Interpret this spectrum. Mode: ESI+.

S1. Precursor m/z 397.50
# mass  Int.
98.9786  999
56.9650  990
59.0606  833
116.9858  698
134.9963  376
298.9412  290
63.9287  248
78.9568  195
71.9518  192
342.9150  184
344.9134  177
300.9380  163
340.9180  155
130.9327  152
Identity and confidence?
Likely inorganic or metal-containing ion. tR 328 s.

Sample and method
Study organism: Air samples (PM2.5)
Instrument: Q Exactive HF-X
This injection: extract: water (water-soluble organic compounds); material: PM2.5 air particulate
Study: MCOH LC-Orbitrap HRMS ESI+ WSOC Dataset
